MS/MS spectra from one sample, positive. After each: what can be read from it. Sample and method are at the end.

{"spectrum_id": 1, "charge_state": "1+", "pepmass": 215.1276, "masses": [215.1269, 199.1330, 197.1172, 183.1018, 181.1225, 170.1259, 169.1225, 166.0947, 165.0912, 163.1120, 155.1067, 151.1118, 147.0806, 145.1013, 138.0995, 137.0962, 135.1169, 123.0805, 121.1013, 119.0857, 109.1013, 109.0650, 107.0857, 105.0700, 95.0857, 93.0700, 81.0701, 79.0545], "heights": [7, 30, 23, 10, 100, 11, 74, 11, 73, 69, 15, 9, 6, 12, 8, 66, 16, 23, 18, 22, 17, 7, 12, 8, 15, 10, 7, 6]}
Likely formula C11H18O4 ([M+H]+, ion C11H19O4+). It comes off at 371 s.
Peak assignments: 215.1269 C11H19O4+ precursor; 197.1172 C11H17O3+; 183.1018 C10H15O3+; 169.1225 C10H17O2+; 165.0912 C10H13O2+; 155.1067 C9H15O2+; 151.1118 C10H15O+; 147.0806 C10H11O+; 137.0962 C9H13O+; 135.1169 C10H15+; 123.0805 C8H11O+; 121.1013 C9H13+; 119.0857 C9H11+; 109.1013 C8H13+; 109.0650 C7H9O+; 107.0857 C8H11+; 105.0700 C8H9+; 95.0857 C7H11+; 93.0700 C7H9+; 81.0701 C6H9+; 79.0545 C6H7+

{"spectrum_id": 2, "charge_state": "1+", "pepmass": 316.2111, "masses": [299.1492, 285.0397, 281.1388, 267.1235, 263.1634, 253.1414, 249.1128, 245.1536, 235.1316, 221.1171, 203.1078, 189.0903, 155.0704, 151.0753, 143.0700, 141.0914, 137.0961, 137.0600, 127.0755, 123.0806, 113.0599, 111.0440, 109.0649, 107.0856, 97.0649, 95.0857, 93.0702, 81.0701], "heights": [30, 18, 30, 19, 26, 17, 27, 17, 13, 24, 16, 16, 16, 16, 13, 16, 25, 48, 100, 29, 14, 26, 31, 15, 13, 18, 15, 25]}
Ion formula probably C16H30NO5+. It comes off at 370 s.
Peak assignments: 263.1634 C16H23O3+; 245.1536 C16H21O2+; 221.1171 C13H17O3+; 203.1078 C13H15O2+; 155.0704 C8H11O3+; 151.0753 C9H11O2+; 143.0700 C7H11O3+; 141.0914 C8H13O2+; 137.0961 C9H13O+; 137.0600 C8H9O2+; 127.0755 C7H11O2+; 123.0806 C8H11O+; 113.0599 C6H9O2+; 111.0440 C6H7O2+; 109.0649 C7H9O+; 107.0856 C8H11+; 97.0649 C6H9O+; 95.0857 C7H11+; 93.0702 C7H9+; 81.0701 C6H9+

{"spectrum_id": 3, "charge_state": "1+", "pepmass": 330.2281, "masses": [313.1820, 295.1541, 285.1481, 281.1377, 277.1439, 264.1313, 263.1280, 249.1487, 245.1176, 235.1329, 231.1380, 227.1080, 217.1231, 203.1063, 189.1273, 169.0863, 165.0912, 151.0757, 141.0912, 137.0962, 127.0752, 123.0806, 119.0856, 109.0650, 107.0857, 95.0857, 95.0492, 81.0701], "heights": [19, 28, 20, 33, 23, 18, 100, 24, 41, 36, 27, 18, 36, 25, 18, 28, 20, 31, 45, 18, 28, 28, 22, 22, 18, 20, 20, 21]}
Likely formula C17H28O5 ([M+NH4]+, ion C17H32NO5+). It comes off at 370 s.
Peak assignments: 249.1487 C15H21O3+; 235.1329 C14H19O3+; 231.1380 C15H19O2+; 217.1231 C14H17O2+; 169.0863 C9H13O3+; 165.0912 C10H13O2+; 151.0757 C9H11O2+; 141.0912 C8H13O2+; 137.0962 C9H13O+; 127.0752 C7H11O2+; 123.0806 C8H11O+; 119.0856 C9H11+; 109.0650 C7H9O+; 107.0857 C8H11+; 95.0857 C7H11+; 95.0492 C6H7O+; 81.0701 C6H9+

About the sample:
Source given for the study: environmental samples
Mass spectrometer: Q Exactive
Preparation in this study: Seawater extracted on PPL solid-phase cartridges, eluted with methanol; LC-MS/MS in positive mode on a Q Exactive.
Method: positive mode
Extract: PPL solid-phase extraction
Material: seawater dissolved organic matter
Study: Marine DOM Hawaii K-Bay Survey
